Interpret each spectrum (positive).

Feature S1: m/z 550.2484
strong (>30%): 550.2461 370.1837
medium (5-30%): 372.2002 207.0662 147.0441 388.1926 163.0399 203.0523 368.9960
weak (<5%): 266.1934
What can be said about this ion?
Likely formula C22H41NO13 ([M+Na]+, ion C22H41NNaO13+). A better scan would help confirm this. Estimated probability 0.70. Elutes at 2.1 min.
Peaks: 550.2461 C22H41NNaO13+ (precursor); 372.2002 C16H31NNaO7+; 370.1837 C16H29NNaO7+; 207.0662 C11H11O4+; 203.0523 C6H12NaO6+; 163.0399 C9H7O3+; 147.0441 C9H7O2+

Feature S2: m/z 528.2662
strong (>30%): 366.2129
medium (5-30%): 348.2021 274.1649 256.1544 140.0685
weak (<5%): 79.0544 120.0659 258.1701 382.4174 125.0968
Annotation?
Likely formula C22H41NO13 ([M+H]+, ion C22H42NO13+). Estimated probability 0.85. Elutes at 2.1 min.
Peaks: 366.2129 C16H32NO8+; 348.2021 C16H30NO7+; 274.1649 C13H24NO5+; 258.1701 C13H24NO4+; 256.1544 C13H22NO4+; 120.0659 C4H10NO3+; 79.0544 C6H7+

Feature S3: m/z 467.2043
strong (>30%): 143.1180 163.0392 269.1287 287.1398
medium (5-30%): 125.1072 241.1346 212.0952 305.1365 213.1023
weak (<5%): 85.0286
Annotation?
Losses from the precursor: C6H12O6 to 287.1398. Small ions: 143.1180 C7H15N2O+, 125.1072 C7H13N2+. Candidate ion formulas, none certain: C23H27N6O5+ (90% of fragment height); C23H35N2O4S2+ (90% of fragment height); C22H31N2O9+ (85% of fragment height). Elutes at 2.2 min.

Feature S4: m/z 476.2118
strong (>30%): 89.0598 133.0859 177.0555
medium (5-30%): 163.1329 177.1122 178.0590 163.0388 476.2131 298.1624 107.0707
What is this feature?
Likely formula C19H35NO11 ([M+Na]+, ion C19H35NNaO11+). A better scan would help confirm this. Estimated probability 0.76. Elutes at 2.2 min.
Peaks: 476.2131 C19H35NNaO11+ (precursor); 298.1624 C13H25NNaO5+; 177.1122 C8H17O4+; 177.0555 C10H9O3+; 163.1329 C8H19O3+; 163.0388 C9H7O3+; 133.0859 C6H13O3+; 107.0707 C4H11O3+; 89.0598 C4H9O2+

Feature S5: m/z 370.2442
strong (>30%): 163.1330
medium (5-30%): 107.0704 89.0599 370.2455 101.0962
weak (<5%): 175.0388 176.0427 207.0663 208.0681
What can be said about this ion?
Candidate ion formulas, none certain: C16H36NO8+ (86% of fragment height). Top candidate: [M+NH4]+ of C16H32O8. Under C16H36NO8+: fragment formulas: 163.1330 C8H19O3+, 107.0704 C4H11O3+, 101.0962 C6H13O+, 89.0599 C4H9O2+. Elutes at 2.2 min.

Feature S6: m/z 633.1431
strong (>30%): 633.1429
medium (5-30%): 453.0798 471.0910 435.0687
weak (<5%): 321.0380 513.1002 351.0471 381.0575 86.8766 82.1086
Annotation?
Tentatively Lutonarin, O=c1cc(-c2ccc(O)c(O)c2)oc2cc(OC3OC(CO)C(O)C(O)C3O)c(C3OC(CO)C(O)C(O)C3O)c(O)c12 or a related isomer (C27H30O16, [M+Na]+). Class: Flavonoids. Estimated probability 0.53. Elutes at 2.2 min.
Peaks: 633.1429 C27H30NaO16+ (precursor); 513.1002 C23H22NaO12+; 471.0910 C21H20NaO11+; 453.0798 C21H18NaO10+; 435.0687 C21H16NaO9+; 381.0575 C18H14NaO8+; 351.0471 C17H12NaO7+; 321.0380 C16H10NaO6+
Possible structures for C27H30O16 [M+Na]+ (probability): Lutonarin, O=c1cc(-c2ccc(O)c(O)c2)oc2cc(OC3OC(CO)C(O)C(O)C3O)c(C3OC(CO)C(O)C(O)C3O)c(O)c12, p=0.20; Meloside L, O=c1cc(-c2ccc(O)c(O)c2)oc2cc(O)c(C3OC(CO)C(O)C(O)C3OC3OC(CO)C(O)C(O)C3O)c(O)c12, p=0.06; 2''-O-Galactopyranosylorientin, O=c1cc(-c2ccc(O)c(O)c2)oc2c(C3OC(CO)C(O)C(O)C3OC3OC(CO)C(O)C(O)C3O)c(O)cc(O)c12, p=0.04; none of these, p=0.70

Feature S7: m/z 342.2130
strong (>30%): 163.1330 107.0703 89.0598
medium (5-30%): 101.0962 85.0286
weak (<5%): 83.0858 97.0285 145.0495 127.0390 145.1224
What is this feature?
Likely CCCCOCCOCCOC1OC(CO)C(O)C(O)C1O or a close isomer (C14H28O8, [M+NH4]+). Class: Organooxygen compounds. Estimated probability 0.74. Elutes at 2.2 min.
Peaks: 163.1330 C8H19O3+; 107.0703 C4H11O3+; 101.0962 C6H13O+; 89.0598 C4H9O2+; 85.0286 C4H5O2+
Possible structures for C14H28O8 [M+NH4]+ (probability): CCCCOCCOCCOC1OC(CO)C(O)C(O)C1O, p=0.74; none of these, p=0.26

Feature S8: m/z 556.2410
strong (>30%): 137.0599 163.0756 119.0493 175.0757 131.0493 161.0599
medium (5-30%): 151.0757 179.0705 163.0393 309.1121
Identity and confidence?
Tentatively COc1cc(C(OC2OC(CO)C(O)C(O)C2O)C(CO)Oc2ccc(C=CCO)cc2OC)ccc1O or a related isomer (C26H34O12, [M+NH4]+). Estimated probability 0.53. Elutes at 2.2 min.
Peaks: 179.0705 C10H11O3+; 175.0757 C11H11O2+; 163.0756 C10H11O2+; 163.0393 C9H7O3+; 161.0599 C10H9O2+; 151.0757 C9H11O2+; 137.0599 C8H9O2+; 131.0493 C9H7O+; 119.0493 C8H7O+
Possible structures for C26H34O12 [M+NH4]+ (probability): Citrusin A, COc1cc(C=CCO)ccc1OC(CO)C(O)c1ccc(OC2OC(CO)C(O)C(O)C2O)c(OC)c1, p=0.30; COc1ccc(C(OC2OC(CO)C(O)C(O)C2O)C(CO)Oc2ccc(C=CCO)cc2OC)cc1O, p=0.13; COc1cc(C(OC2OC(CO)C(O)C(O)C2O)C(CO)Oc2ccc(C=CCO)cc2OC)ccc1O, p=0.11; COc1cc(C(O)C(CO)Oc2ccc(C=CCOC3OC(CO)C(O)C(O)C3O)cc2OC)ccc1O, p=0.07; COc1cc(C(O)C(COC2OC(CO)C(O)C(O)C2O)Oc2ccc(C=CCO)cc2OC)ccc1O, p=0.07; none of these, p=0.32

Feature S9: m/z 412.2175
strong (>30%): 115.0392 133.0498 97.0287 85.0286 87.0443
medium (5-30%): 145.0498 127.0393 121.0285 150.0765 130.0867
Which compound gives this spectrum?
Tentatively CC(C)=CCCOC1OC(COC2OCC(O)(CO)C2O)C(O)C(O)C1O or a related isomer (C17H30O10, [M+NH4]+). Class: Fatty Acyls. Estimated probability 0.52. Elutes at 2.2 min.
Peaks: 150.0765 C5H12NO4+; 145.0498 C6H9O4+; 133.0498 C5H9O4+; 127.0393 C6H7O3+; 121.0285 C7H5O2+; 115.0392 C5H7O3+; 97.0287 C5H5O2+; 87.0443 C4H7O2+; 85.0286 C4H5O2+

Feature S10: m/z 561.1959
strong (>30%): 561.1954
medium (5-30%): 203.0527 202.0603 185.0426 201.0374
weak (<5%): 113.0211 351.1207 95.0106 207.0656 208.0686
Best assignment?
Tentatively COc1cc(C(OC2OC(CO)C(O)C(O)C2O)C(CO)Oc2ccc(C=CCO)cc2OC)ccc1O or a related isomer (C26H34O12, [M+Na]+). Class: Organooxygen compounds. Estimated probability 0.53. Elutes at 2.2 min.
Peaks: 561.1954 C26H34NaO12+ (precursor); 351.1207 C19H20NaO5+; 207.0656 C11H11O4+; 203.0527 C6H12NaO6+; 202.0603 C10H11NaO3+•; 201.0374 C6H10NaO6+; 185.0426 C6H10NaO5+; 113.0211 C3H6NaO3+; 95.0106 C3H4NaO2+
Possible structures for C26H34O12 [M+Na]+ (probability): COc1cc(C(OC2OC(CO)C(O)C(O)C2O)C(CO)Oc2ccc(C=CCO)cc2OC)ccc1O, p=0.23; COc1ccc(C(OC2OC(CO)C(O)C(O)C2O)C(CO)Oc2ccc(C=CCO)cc2OC)cc1O, p=0.10; Citrusin A, COc1cc(C=CCO)ccc1OC(CO)C(O)c1ccc(OC2OC(CO)C(O)C(O)C2O)c(OC)c1, p=0.06; COc1cc(C(O)C(COC2OC(CO)C(O)C(O)C2O)Oc2ccc(C=CCO)cc2OC)ccc1O, p=0.05; none of these, p=0.56

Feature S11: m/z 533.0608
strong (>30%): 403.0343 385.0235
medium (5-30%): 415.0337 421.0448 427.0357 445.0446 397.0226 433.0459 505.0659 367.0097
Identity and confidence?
Candidate ion formulas, none certain: C20H23O13P2+ (100% of fragment height). Elutes at 2.3 min.

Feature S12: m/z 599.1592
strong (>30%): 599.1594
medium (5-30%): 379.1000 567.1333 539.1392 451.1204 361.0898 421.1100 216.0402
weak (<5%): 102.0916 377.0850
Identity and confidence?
Likely formula C24H32O16 ([M+Na]+, ion C24H32NaO16+). Estimated probability 0.86. Elutes at 2.3 min.
Peaks: 599.1594 C24H32NaO16+ (precursor); 567.1333 C23H28NaO15+; 451.1204 C19H24NaO11+; 421.1100 C18H22NaO10+; 379.1000 C16H20NaO9+; 377.0850 C16H18NaO9+; 361.0898 C16H18NaO8+; 216.0402 C10H9NaO4+•

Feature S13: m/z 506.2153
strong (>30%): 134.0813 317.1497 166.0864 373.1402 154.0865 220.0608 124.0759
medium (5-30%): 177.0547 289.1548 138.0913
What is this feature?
Small ions: 154.0865 C8H12NO2+, 138.0913 C8H12NO+, 134.0813 C5H12NO3+, 124.0759 C7H10NO+. Elutes at 2.3 min.

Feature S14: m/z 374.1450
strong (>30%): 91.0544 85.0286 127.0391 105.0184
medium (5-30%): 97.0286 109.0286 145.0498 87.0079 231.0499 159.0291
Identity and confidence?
Tentatively O=C(O)CC(=O)OCC1OC(OCc2ccccc2)C(O)C(O)C1O or a related isomer (C16H20O9, [M+NH4]+). Estimated probability 0.56. Elutes at 2.3 min.
Peaks: 231.0499 C9H11O7+; 159.0291 C6H7O5+; 145.0498 C6H9O4+; 127.0391 C6H7O3+; 109.0286 C6H5O2+; 105.0184 C3H5O4+; 97.0286 C5H5O2+; 91.0544 C7H7+; 87.0079 C3H3O3+; 85.0286 C4H5O2+
Possible structures for C16H20O9 [M+NH4]+ (probability): O=C(O)CC(=O)OCC1OC(OCc2ccccc2)C(O)C(O)C1O, p=0.56; none of these, p=0.44

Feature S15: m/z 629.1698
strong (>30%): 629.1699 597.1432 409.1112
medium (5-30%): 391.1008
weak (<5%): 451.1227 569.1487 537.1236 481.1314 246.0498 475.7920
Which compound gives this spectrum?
Likely formula C25H34O17 ([M+Na]+, ion C25H34NaO17+). Estimated probability 0.73. Elutes at 2.4 min.
Peaks: 629.1699 C25H34NaO17+ (precursor); 597.1432 C24H30NaO16+; 569.1487 C23H30NaO15+; 481.1314 C20H26NaO12+; 409.1112 C17H22NaO10+; 391.1008 C17H20NaO9+

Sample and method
Organism or sample type: Cucumis melo (melon)
Mass spectrometer: Q Exactive
Sample metadata: time: 5 days; material: leaves; treatment: co-inoculation Pseudomonas chlororaphis 1606 + Bacillus subtilis 3610
Project: bacterized leaves
MassIVE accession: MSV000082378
